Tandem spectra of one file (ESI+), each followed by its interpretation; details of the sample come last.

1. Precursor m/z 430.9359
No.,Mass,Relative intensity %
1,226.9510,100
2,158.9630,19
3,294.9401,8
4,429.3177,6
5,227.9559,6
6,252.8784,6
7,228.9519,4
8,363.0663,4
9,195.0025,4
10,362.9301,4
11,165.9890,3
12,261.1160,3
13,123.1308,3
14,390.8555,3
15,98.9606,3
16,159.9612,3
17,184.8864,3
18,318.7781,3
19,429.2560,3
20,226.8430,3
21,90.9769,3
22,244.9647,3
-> Likely inorganic or metal-containing ion. Estimated probability 0.80. It comes off at 10.9 min.

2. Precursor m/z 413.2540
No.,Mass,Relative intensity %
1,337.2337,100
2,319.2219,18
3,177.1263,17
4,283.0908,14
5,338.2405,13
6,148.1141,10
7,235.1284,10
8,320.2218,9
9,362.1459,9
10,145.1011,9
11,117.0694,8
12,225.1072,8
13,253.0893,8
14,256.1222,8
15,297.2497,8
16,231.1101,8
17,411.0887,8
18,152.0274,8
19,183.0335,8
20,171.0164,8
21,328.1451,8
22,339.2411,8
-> Best ion formula, uncertain: C22H37O7+. Estimated probability 0.53. It comes off at 6.9 min.
Fragment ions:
- 117.0694 = C9H9+
- 145.1011 = C11H13+
- 177.1263 = C12H17O+
- 337.2337 = C20H33O4+ loss of C2H4O3

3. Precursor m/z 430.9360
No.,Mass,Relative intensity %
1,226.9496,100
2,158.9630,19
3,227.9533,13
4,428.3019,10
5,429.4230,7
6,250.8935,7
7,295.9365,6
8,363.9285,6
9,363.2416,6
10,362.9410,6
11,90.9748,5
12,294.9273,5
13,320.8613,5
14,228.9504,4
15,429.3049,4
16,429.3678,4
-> Likely inorganic or metal-containing ion. Estimated probability 0.80. It comes off at 11.9 min.

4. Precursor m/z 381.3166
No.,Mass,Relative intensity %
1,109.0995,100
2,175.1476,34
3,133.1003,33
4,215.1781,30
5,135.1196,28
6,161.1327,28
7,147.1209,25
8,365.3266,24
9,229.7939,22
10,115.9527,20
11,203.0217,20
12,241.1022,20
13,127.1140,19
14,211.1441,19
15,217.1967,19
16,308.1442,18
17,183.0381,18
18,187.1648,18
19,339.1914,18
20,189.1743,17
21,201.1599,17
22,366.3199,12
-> Best ion formula, uncertain: C27H41O+. It comes off at 9.4 min.

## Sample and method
Organism or sample type: Cyanobacteria
Acquired on: maXis
Preparation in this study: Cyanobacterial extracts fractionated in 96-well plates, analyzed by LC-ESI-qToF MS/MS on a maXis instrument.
Method: LC-ESI-qToF MS/MS, maXis
Data set: Cyanobacteria
